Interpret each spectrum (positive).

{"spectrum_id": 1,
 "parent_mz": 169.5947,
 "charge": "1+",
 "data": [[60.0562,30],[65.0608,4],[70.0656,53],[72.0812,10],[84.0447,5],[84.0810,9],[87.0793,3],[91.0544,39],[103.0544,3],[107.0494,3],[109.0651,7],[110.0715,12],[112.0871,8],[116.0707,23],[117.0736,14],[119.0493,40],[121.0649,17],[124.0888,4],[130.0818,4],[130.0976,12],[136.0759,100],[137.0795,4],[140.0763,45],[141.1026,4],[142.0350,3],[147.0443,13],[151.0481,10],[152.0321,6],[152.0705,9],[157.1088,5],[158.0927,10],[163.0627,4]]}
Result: Formula: undetermined. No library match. Observed at 65 s.

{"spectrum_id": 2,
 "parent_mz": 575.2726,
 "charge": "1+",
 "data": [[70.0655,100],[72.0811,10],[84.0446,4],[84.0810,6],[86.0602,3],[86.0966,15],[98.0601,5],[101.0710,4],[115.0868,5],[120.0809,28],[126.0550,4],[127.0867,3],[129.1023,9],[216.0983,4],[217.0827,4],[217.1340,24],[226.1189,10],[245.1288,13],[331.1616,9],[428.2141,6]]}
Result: Small ions: 129.1023 C6H13N2O+, 120.0809 C8H10N+, 86.0966 C5H12N+, 84.0810 C5H10N+, 72.0811 C4H10N+, 70.0655 C4H8N+. Commonly read as 120.0809 (phenylalanine immonium), 86.0966 (leucine or isoleucine immonium), 70.0655 (proline immonium), though other structures fit. Tentative formulas, best first: C28H39N4O9+ 0.09. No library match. Observed at 67 s.

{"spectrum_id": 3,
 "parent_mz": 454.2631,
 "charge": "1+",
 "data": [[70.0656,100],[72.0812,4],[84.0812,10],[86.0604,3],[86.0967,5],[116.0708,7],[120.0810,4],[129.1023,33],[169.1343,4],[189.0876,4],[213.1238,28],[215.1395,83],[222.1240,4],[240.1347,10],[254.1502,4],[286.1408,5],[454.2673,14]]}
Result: Small ions: 129.1023 C6H13N2O+, 116.0708 C5H10NO2+, 84.0812 C5H10N+, 70.0656 C4H8N+. Commonly read as 70.0656 (proline immonium), though other structures fit. Formula: undetermined. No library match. Observed at 100 s.

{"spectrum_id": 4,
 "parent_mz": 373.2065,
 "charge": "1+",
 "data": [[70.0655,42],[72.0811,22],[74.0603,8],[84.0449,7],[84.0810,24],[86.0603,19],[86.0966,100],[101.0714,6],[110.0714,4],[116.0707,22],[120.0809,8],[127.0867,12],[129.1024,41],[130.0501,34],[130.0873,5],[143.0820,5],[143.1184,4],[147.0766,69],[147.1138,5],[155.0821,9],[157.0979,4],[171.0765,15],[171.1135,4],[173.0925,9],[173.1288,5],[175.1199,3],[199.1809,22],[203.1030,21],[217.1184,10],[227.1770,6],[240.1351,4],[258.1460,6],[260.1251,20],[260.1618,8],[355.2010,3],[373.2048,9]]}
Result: Ion C16H29N4O6+, likely [M+H]+ of C16H28N4O6; structure open. (p = 0.72). Observed at 101 s.
Fragment ions: 373.2048 = precursor; 260.1618 = C11H22N3O4+; 260.1251 = C10H18N3O5+; 258.1460 = C11H20N3O4+; 217.1184 = C9H17N2O4+; 203.1030 = C8H15N2O4+; 199.1809 = C11H23N2O+; 173.1288 = C8H17N2O2+; 173.0925 = C7H13N2O3+; 171.0765 = C7H11N2O3+; 157.0979 = C7H13N2O2+; 155.0821 = C7H11N2O2+; 147.1138 = C6H15N2O2+; 147.0766 = C5H11N2O3+; 143.1184 = C7H15N2O+; 143.0820 = C6H11N2O2+; 130.0873 = C6H12NO2+; 130.0501 = C5H8NO3+; 129.1024 = C6H13N2O+; 127.0867 = C6H11N2O+; 120.0809 = C8H10N+; 116.0707 = C5H10NO2+; 101.0714 = C4H9N2O+; 86.0966 = C5H12N+; 86.0603 = C4H8NO+; 84.0810 = C5H10N+; 84.0449 = C4H6NO+; 74.0603 = C3H8NO+; 72.0811 = C4H10N+; 70.0655 = C4H8N+

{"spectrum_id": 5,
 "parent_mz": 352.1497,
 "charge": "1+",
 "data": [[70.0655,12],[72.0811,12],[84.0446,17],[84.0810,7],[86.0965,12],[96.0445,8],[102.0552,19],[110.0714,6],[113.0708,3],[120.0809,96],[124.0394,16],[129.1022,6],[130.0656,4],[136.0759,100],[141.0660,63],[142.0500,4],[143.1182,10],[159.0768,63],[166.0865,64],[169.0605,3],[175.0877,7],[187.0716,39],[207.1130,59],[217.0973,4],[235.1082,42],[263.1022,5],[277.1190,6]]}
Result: Tentatively Ala-Asp-Phe, CC(N)C(=O)NC(CC(=O)O)C(=O)NC(Cc1ccccc1)C(=O)O or a related isomer (C16H21N3O6, [M+H]+). (p = 0.62). Observed at 157 s.
Candidates for C16H21N3O6 [M+H]+, with the chance of each: 62% Ala-Asp-Phe, CC(N)C(=O)NC(CC(=O)O)C(=O)NC(Cc1ccccc1)C(=O)O; 38% not listed
Fragment ions: 277.1190 = C14H17N2O4+ (C2H5NO2 lost); 263.1022 = C13H15N2O4+ (C3H7NO2 lost); 235.1082 = C12H15N2O3+; 207.1130 = C11H15N2O2+; 187.0716 = C7H11N2O4+; 175.0877 = C10H11N2O+; 166.0865 = C9H12NO2+; 159.0768 = C6H11N2O3+; 143.1182 = C7H15N2O+; 142.0500 = C6H8NO3+; 141.0660 = C6H9N2O2+; 136.0759 = C8H10NO+; 130.0656 = C9H8N+; 129.1022 = C6H13N2O+; 124.0394 = C6H6NO2+; 120.0809 = C8H10N+; 110.0714 = C5H8N3+; 102.0552 = C4H8NO2+; 96.0445 = C5H6NO+; 86.0965 = C5H12N+; 84.0810 = C5H10N+; 84.0446 = C4H6NO+; 72.0811 = C4H10N+; 70.0655 = C4H8N+

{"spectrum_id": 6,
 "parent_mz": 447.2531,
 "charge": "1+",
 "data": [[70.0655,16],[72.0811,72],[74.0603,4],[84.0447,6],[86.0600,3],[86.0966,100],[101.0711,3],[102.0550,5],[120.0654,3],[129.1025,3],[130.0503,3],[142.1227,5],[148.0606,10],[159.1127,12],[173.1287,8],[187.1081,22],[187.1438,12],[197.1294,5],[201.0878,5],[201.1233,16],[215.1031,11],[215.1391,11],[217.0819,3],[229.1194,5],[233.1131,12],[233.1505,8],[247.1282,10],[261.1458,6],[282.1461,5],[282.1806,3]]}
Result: Tentative formulas, best first: C21H39N2O6S+ 0.57. Under C21H39N2O6S+: fragments: 261.1458 C11H21N2O5+, 233.1505 C10H21N2O4+, 233.1131 C9H17N2O5+, 229.1194 C10H17N2O4+, 215.1391 C10H19N2O3+, 215.1031 C9H15N2O4+, 201.1233 C9H17N2O3+, 201.0878 C8H13N2O4+, 197.1294 C10H17N2O2+, 187.1438 C9H19N2O2+, 187.1081 C8H15N2O3+, 173.1287 C8H17N2O2+, 159.1127 C7H15N2O2+, 148.0606 C5H10NO4+, 142.1227 C8H16NO+, 102.0550 C4H8NO2+, 86.0966 C5H12N+, 84.0447 C4H6NO+, 72.0811 C4H10N+, 70.0655 C4H8N+. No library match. Observed at 157 s.

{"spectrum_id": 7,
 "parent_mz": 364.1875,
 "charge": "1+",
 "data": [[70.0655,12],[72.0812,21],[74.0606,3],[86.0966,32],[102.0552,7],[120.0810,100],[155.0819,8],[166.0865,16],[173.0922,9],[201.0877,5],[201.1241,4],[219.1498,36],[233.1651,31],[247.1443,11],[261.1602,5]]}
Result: Tentative formulas, best first: C18H26N3O5+ 0.60. Top candidate: [M+H]+ of C18H25N3O5. Under C18H26N3O5+: assigned ions: 261.1602 C15H21N2O2+, 247.1443 C14H19N2O2+, 233.1651 C14H21N2O+, 219.1498 C13H19N2O+, 201.0877 C8H13N2O4+, 173.0922 C7H13N2O3+, 166.0865 C9H12NO2+, 155.0819 C7H11N2O2+, 120.0810 C8H10N+, 102.0552 C4H8NO2+, 86.0966 C5H12N+, 72.0812 C4H10N+, 70.0655 C4H8N+. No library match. Observed at 175 s.

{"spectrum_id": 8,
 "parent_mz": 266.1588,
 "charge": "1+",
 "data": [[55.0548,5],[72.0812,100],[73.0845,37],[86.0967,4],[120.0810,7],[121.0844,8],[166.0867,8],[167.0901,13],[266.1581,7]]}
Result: Tentatively Valylphenylalanine, CC(C)C(N)C(=O)NC(Cc1ccccc1)C(=O)O or a related isomer (C14H20N2O3, [M+H]+). What was isolated is the M+1 isotope of that ion. (p = 0.61). Observed at 180 s.

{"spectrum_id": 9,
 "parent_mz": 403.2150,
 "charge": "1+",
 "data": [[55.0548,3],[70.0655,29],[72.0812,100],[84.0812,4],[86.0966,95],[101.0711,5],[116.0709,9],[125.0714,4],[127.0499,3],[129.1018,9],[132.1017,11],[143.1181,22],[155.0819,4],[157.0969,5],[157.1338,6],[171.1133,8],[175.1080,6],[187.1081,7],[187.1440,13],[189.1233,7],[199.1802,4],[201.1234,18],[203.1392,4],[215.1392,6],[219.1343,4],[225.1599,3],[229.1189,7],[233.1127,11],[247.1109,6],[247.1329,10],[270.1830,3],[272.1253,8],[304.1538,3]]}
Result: Small ions: 171.1133 C8H15N2O2+, 157.1338 C8H17N2O+, 143.1181 C7H15N2O+, 132.1017 C6H14NO2+, 116.0709 C5H10NO2+, 86.0966 C5H12N+, 72.0812 C4H10N+, 70.0655 C4H8N+. Commonly read as 86.0966 (leucine or isoleucine immonium), 70.0655 (proline immonium), though other structures fit. Formula: undetermined. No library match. Observed at 183 s.

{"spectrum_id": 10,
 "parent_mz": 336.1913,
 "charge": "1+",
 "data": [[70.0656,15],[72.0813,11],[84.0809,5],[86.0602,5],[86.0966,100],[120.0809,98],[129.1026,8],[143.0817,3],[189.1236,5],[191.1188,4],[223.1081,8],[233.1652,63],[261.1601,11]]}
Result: Tentatively Leu-Phe-Gly, CC(C)CC(N)C(=O)NC(Cc1ccccc1)C(=O)NCC(=O)O or a related isomer (C17H25N3O4, [M+H]+). Likely class: Polypeptides. (p = 0.52). Observed at 198 s.
Candidates for C17H25N3O4 [M+H]+, with the chance of each: 21% Leu-Phe-Gly, CC(C)CC(N)C(=O)NC(Cc1ccccc1)C(=O)NCC(=O)O; 7% Ile-Phe-Gly, CCC(C)C(N)C(=O)NC(Cc1ccccc1)C(=O)NCC(=O)O; 72% not listed
Fragment ions: 261.1601 = C15H21N2O2+ (C2H5NO2 lost); 233.1652 = C14H21N2O+; 223.1081 = C11H15N2O3+; 189.1236 = C8H17N2O3+; 129.1026 = C6H13N2O+; 120.0809 = C8H10N+; 86.0966 = C5H12N+; 86.0602 = C4H8NO+; 84.0809 = C5H10N+; 72.0813 = C4H10N+; 70.0656 = C4H8N+

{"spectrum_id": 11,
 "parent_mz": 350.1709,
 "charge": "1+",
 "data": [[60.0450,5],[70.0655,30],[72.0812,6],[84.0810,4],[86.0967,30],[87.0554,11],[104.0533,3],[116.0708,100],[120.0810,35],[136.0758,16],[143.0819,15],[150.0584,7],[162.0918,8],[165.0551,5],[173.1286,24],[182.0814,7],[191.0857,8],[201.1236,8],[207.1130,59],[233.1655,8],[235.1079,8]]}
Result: Likely Ser-Phe-Pro, NC(CO)C(=O)NC(Cc1ccccc1)C(=O)N1CCCC1C(=O)O or a close isomer (C17H23N3O5, [M+H]+). Likely class: Carboxylic acids and derivatives. (p = 0.73). Observed at 218 s.
Candidates for C17H23N3O5 [M+H]+, with the chance of each: 73% Ser-Phe-Pro, NC(CO)C(=O)NC(Cc1ccccc1)C(=O)N1CCCC1C(=O)O; 27% not listed
Fragment ions: 235.1079 = C12H15N2O3+; 233.1655 = C14H21N2O+; 207.1130 = C11H15N2O2+; 201.1236 = C9H17N2O3+; 191.0857 = C15H11+; 182.0814 = C9H12NO3+; 173.1286 = C8H17N2O2+; 165.0551 = C9H9O3+; 162.0918 = C10H12NO+; 143.0819 = C6H11N2O2+; 136.0758 = C8H10NO+; 120.0810 = C8H10N+; 116.0708 = C5H10NO2+; 87.0554 = C3H7N2O+; 86.0967 = C5H12N+; 72.0812 = C4H10N+; 70.0655 = C4H8N+; 60.0450 = C2H6NO+

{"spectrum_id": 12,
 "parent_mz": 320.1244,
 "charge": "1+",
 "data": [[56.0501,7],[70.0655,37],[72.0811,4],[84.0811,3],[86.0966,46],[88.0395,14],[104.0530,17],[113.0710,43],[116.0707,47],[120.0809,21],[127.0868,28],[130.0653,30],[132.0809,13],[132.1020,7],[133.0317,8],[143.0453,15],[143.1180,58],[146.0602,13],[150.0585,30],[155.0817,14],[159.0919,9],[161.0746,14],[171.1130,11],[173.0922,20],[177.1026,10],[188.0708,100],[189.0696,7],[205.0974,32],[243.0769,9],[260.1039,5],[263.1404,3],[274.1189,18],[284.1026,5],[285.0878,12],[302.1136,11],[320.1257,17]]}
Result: Likely aspartyltryptophan, NC(CC(=O)O)C(=O)NC(Cc1c[nH]c2ccccc12)C(=O)O or a close isomer (C15H17N3O5, [M+H]+). Likely class: Carboxylic acids and derivatives. (p = 0.72). Observed at 223 s.
Candidates for C15H17N3O5 [M+H]+, with the chance of each: 72% aspartyltryptophan, NC(CC(=O)O)C(=O)NC(Cc1c[nH]c2ccccc12)C(=O)O; 28% not listed
Fragment ions: 320.1257 = precursor; 302.1136 = C15H16N3O4+ (H2O lost); 285.0878 = C15H13N2O4+ (H2O + NH3 lost); 284.1026 = C15H14N3O3+ (2 H2O lost); 274.1189 = C14H16N3O3+ (CH2O2 lost); 260.1039 = C13H14N3O3+ (C2H4O2 lost); 243.0769 = C13H11N2O3+ (C2H7NO2 lost); 205.0974 = C11H13N2O2+; 188.0708 = C11H10NO2+; 177.1026 = C10H13N2O+; 173.0922 = C7H13N2O3+; 159.0919 = C10H11N2+; 155.0817 = C7H11N2O2+; 146.0602 = C9H8NO+; 143.0453 = C5H7N2O3+; 132.0809 = C9H10N+; 130.0653 = C9H8N+; 127.0868 = C6H11N2O+; 120.0809 = C8H10N+; 116.0707 = C5H10NO2+; 113.0710 = C5H9N2O+; 88.0395 = C3H6NO2+; 86.0966 = C5H12N+; 72.0811 = C4H10N+; 70.0655 = C4H8N+; 56.0501 = C3H6N+

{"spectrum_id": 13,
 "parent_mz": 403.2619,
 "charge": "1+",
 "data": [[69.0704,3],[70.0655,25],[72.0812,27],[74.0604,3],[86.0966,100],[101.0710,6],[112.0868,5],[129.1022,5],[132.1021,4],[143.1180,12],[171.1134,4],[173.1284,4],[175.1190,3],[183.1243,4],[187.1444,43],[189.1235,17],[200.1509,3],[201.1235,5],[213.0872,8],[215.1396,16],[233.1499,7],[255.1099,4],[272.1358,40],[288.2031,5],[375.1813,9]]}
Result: Small ions: 143.1180 C7H15N2O+, 101.0710 C4H9N2O+, 86.0966 C5H12N+, 72.0812 C4H10N+, 70.0655 C4H8N+. Commonly read as 86.0966 (leucine or isoleucine immonium), 70.0655 (proline immonium), though other structures fit. Formula: undetermined. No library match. Observed at 224 s.

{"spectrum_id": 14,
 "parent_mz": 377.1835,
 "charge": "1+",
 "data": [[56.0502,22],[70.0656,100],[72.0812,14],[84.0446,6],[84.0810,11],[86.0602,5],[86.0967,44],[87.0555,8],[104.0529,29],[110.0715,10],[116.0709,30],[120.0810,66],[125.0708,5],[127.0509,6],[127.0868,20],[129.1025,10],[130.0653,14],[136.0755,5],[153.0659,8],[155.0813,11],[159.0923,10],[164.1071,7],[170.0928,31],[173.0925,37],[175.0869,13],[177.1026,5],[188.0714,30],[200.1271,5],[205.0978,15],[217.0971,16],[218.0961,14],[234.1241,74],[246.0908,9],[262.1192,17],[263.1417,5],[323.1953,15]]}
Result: Small ions: 173.0925 C7H13N2O3+, 170.0928 C7H12N3O2+, 164.1071 C10H14NO+, 159.0923 C10H11N2+, 153.0659 C7H9N2O2+, 130.0653 C9H8N+, 129.1025 C6H13N2O+, 127.0868 C6H11N2O+, 127.0509 C5H7N2O2+, 120.0810 C8H10N+, 116.0709 C5H10NO2+, 110.0715 C5H8N3+, 87.0555 C3H7N2O+, 86.0967 C5H12N+, 86.0602 C4H8NO+, 84.0810 C5H10N+, 84.0446 C4H6NO+, 72.0812 C4H10N+, 70.0656 C4H8N+, 56.0502 C3H6N+. Commonly read as 120.0810 (phenylalanine immonium), 86.0967 (leucine or isoleucine immonium), 70.0656 (proline immonium), though other structures fit. Formula: undetermined. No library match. Observed at 224 s.

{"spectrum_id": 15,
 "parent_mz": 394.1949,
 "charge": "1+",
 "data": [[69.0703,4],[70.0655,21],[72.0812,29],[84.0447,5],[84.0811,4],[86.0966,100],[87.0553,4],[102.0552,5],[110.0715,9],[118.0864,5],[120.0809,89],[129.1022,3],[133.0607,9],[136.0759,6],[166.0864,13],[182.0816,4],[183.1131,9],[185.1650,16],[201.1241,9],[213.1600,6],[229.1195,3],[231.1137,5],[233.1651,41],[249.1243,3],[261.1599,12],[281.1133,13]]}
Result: Tentative composition C17H29N3NaO6+. This ion alone may not settle the call. (p = 0.54). Observed at 239 s.
Fragment ions: 281.1133 = C13H17N2O5+; 261.1599 = C15H21N2O2+; 233.1651 = C14H21N2O+; 213.1600 = C11H21N2O2+; 201.1241 = C9H17N2O3+; 185.1650 = C10H21N2O+; 183.1131 = C9H15N2O2+; 166.0864 = C9H12NO2+; 136.0759 = C8H10NO+; 133.0607 = C4H9N2O3+; 120.0809 = C8H10N+; 118.0864 = C5H12NO2+; 110.0715 = C5H8N3+; 102.0552 = C4H8NO2+; 86.0966 = C5H12N+; 84.0447 = C4H6NO+; 72.0812 = C4H10N+; 70.0655 = C4H8N+

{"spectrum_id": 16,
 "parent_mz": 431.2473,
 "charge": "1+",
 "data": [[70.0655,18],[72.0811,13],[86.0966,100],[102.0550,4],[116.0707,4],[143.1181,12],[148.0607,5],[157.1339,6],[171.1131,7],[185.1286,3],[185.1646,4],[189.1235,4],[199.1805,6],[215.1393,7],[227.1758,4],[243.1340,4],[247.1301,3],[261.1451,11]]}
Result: Small ions: 171.1131 C8H15N2O2+, 157.1339 C8H17N2O+, 148.0607 C5H10NO4+, 143.1181 C7H15N2O+, 86.0966 C5H12N+, 72.0811 C4H10N+, 70.0655 C4H8N+. Commonly read as 86.0966 (leucine or isoleucine immonium), 70.0655 (proline immonium), though other structures fit. Formula: undetermined. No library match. Observed at 247 s.

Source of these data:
Species: Bacteroides thetaiotaomicron
Acquired on: Q Exactive
Study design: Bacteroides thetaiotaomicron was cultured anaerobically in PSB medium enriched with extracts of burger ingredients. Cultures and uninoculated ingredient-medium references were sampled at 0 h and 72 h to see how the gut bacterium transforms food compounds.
Sample: extract: C18 SPE, methanol-water (1:1); strain: VPI-5482; medium: PSB; method: C18 reverse phase, positive mode, Q Exactive; time: 0 h; treatment: Lettuce extract
Title: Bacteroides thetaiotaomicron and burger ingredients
